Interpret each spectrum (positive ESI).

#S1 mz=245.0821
- 138.0653 | 3
- 163.0732 | 2
- 181.0838 | 75 [C8H14NaO3+ (loss of CH4OS)]
- 182.0915 | 3
- 202.0010 | 3
- 202.9851 | 2
- 203.0232 | 2
- 217.0123 | 2
- 226.9987 | 2
- 245.0820 | 100 [precursor]
Result: C9H18NaO4S+; most likely C9H18O4S as [M+Na]+. No structure assigned. Estimated probability 0.84. CE 15.
Chance of each structure for C9H18O4S [M+Na]+: C[S+]([O-])CCC(O)CCCCC(=O)O (in silico) 8%; CC(=CCOS(C)=O)C(O)CC(C)O 6%; not listed 86%

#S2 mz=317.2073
- 100.0758 | 1 [C5H10NO+]
- 117.0851 | 1
- 141.0549 | 1 [C7H9O3+]
- 258.1337 | 2 [C12H20NO5+ (loss of C3H9N)]
- 294.0282 | 1
- 317.2073 | 100 [precursor]
Result: Ion formula C15H29N2O5+; adduct and structure open. This scan alone may not settle the call. Estimated probability 0.93. CE 10.

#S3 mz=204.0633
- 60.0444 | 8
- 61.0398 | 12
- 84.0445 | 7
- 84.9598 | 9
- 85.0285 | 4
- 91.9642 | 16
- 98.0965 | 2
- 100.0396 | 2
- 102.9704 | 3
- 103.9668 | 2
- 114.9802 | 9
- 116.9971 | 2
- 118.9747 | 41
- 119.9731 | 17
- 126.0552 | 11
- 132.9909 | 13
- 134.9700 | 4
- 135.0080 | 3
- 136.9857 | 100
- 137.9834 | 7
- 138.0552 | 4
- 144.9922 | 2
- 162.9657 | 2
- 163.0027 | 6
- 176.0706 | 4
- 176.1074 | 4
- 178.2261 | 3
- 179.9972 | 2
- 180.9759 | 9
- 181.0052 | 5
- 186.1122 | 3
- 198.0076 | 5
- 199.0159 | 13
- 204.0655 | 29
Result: Small ions: 126.0552 C6H8NO2+, 84.0445 C4H6NO+, 60.0444 C2H6NO+. CE 25.

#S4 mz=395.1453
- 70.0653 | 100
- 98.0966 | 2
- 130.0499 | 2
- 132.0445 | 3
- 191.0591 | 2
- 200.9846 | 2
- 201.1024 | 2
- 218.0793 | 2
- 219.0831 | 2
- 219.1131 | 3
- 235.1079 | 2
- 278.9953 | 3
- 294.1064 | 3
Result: Ranked ion formulas (unconfirmed): C18H23N2O8+ 0.59. Top candidate: [M+H]+ of C18H22N2O8. Small ions: 70.0653 C4H8N+. CE 30.

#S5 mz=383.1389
- 73.0398 | 2
- 114.0375 | 4
- 134.0603 | 3
- 160.0429 | 100 [C6H10NO2S+]
- 162.0552 | 16 [C9H8NO2+]
- 179.0818 | 15 [C9H11N2O2+]
- 190.0501 | 7 [C10H8NO3+]
- 207.0765 | 12 [C10H11N2O3+]
- 217.0611 | 5
- 255.0436 | 3
- 275.0666 | 3
- 303.0802 | 2
- 349.0855 | 12
Result: [M+NH4]+ of C16H19N3O5S; a weak lead is Amoxicillin, CC1(C)SC2C(NC(=O)C(N)c3ccc(O)cc3)C(=O)N2C1C(=O)O or something close to it. Estimated probability 0.63. CE 30.
Chance of each structure for C16H19N3O5S [M+NH4]+: Amoxicillin, CC1(C)SC2C(NC(=O)C(N)c3ccc(O)cc3)C(=O)N2C1C(=O)O 63%; amoxicillin diketopiperazine, CC1(C)SC(C2NC(=O)C(c3ccc(O)cc3)NC2=O)NC1C(=O)O 5%; not listed 32%

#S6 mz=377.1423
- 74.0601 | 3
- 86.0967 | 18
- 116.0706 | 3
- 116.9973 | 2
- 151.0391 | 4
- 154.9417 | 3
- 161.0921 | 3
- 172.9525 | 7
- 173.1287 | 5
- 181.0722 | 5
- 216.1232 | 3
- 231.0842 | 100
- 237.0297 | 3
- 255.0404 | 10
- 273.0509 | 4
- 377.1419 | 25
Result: Losses from the precursor: C6H10O4 to 231.0842. Small ions: 86.0967 C5H12N+. CE 40.

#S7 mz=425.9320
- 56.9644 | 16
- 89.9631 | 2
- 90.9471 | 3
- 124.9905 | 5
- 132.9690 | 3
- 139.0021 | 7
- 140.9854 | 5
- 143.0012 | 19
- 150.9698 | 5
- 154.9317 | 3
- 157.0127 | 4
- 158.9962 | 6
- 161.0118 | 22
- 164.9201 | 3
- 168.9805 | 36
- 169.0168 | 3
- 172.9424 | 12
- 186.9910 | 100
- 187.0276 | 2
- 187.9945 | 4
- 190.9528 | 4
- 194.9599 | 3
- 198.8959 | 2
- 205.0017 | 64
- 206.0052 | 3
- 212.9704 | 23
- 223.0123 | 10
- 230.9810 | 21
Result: Reads as inorganic or metal-containing ion. This scan alone may not settle the call. Estimated probability 0.78. CE 50.

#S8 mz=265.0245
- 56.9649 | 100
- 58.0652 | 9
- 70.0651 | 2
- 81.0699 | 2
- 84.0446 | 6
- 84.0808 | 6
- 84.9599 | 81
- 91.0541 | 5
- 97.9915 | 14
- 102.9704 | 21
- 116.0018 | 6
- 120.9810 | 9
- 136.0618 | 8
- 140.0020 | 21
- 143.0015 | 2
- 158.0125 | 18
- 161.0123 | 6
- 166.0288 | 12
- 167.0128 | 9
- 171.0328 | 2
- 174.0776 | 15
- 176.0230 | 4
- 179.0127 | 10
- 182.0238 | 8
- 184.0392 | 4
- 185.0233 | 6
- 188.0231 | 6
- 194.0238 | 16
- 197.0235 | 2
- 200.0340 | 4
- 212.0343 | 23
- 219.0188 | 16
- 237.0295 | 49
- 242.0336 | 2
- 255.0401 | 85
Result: Losses from the precursor: CO to 237.0295, CH2O2 to 219.0188, C6H10O5 to 102.9704, C6H12O6 to 84.9599. Small ions: 84.0446 C4H6NO+, 58.0652 C3H8N+. CE 50.

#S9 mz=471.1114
- 295.0791 | 41 [C12H16NaO7+]
- 429.0552 | 1
- 471.1110 | 100 [precursor]
Result: Ion formula probably C18H24NaO13+. Estimated probability 0.66. CE 10.

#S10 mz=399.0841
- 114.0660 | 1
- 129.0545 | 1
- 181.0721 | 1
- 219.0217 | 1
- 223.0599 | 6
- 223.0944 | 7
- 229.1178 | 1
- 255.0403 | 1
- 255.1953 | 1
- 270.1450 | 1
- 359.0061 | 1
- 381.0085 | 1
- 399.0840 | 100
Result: Losses from the precursor: C6H12O6 to 219.0217. Small ions: 129.0545 C6H9O3+, 114.0660 C4H8N3O+. CE 15.

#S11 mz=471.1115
- 295.0790 | 100 [C12H16NaO7+]
- 471.1105 | 5 [precursor]
Result: Ion formula probably C18H24NaO13+. Estimated probability 0.66. CE 25.

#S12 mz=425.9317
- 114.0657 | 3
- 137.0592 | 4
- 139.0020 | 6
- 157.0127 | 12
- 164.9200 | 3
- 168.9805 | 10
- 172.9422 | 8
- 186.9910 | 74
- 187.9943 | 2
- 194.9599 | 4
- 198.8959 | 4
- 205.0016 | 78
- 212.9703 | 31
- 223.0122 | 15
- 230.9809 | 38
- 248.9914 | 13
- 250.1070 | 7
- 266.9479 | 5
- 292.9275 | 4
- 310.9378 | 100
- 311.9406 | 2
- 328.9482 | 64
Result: Reads as inorganic or metal-containing ion. This scan alone may not settle the call. Estimated probability 0.78. CE 30.

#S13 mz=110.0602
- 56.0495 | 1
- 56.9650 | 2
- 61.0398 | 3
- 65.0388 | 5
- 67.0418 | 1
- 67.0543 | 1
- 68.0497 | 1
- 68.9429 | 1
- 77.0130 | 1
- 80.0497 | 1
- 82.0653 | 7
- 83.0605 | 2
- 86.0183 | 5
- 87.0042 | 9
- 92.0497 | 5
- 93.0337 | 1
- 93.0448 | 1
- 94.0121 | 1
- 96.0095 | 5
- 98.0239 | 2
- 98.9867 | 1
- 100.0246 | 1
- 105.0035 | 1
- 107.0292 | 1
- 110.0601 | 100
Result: Ion formula C6H8NO+; adduct and structure open. CE 20.

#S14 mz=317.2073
- 60.0809 | 3 [C3H10N+]
- 85.0285 | 1
- 100.0759 | 36 [C5H10NO+]
- 117.0852 | 7
- 141.0542 | 1
- 144.1018 | 2 [C7H14NO2+]
- 155.0704 | 3 [C8H11O3+]
- 156.1019 | 2 [C8H14NO2+]
- 172.9521 | 1
- 174.1126 | 7 [C8H16NO3+]
- 187.1438 | 2 [C9H19N2O2+]
- 202.1077 | 7 [C9H16NO4+]
- 210.0439 | 1
- 253.0020 | 2
- 258.0711 | 1
- 258.1338 | 11 [C12H20NO5+ (loss of C3H9N)]
- 271.0119 | 1
- 271.1659 | 1
- 271.2055 | 1
- 274.0423 | 1
- 274.9535 | 4
- 275.0790 | 1
- 276.0178 | 2
- 292.0527 | 2
- 292.9638 | 2
- 294.0285 | 11
- 300.0212 | 1
- 317.2074 | 100 [precursor]
Result: Ion formula probably C15H29N2O5+. Estimated probability 0.56. CE 20.

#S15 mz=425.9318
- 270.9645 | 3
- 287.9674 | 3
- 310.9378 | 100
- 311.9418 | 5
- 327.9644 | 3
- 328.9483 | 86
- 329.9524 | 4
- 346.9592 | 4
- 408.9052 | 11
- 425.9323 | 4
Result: Reads as inorganic or metal-containing ion. Estimated probability 0.80. CE 10.

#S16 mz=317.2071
- 60.0808 | 1 [C3H10N+]
- 86.0965 | 1 [C5H12N+]
- 100.0759 | 7 [C5H10NO+]
- 117.0852 | 4
- 141.0545 | 1 [C7H9O3+]
- 155.0701 | 1 [C8H11O3+]
- 156.1019 | 1 [C8H14NO2+]
- 174.1125 | 2 [C8H16NO3+]
- 187.1442 | 2 [C9H19N2O2+]
- 202.1074 | 1 [C9H16NO4+]
- 232.0594 | 1
- 257.9741 | 1
- 258.1338 | 5 [C12H20NO5+ (loss of C3H9N)]
- 271.1661 | 1 [C13H23N2O4+ (loss of C2H6O)]
- 271.2056 | 1
- 274.9536 | 2
- 276.0183 | 1
- 292.9646 | 2
- 294.0286 | 5
- 317.2075 | 100 [precursor]
Result: Ion formula probably C15H29N2O5+. Estimated probability 0.56. CE 15.

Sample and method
Species named by the depositors: Homo sapiens
Title: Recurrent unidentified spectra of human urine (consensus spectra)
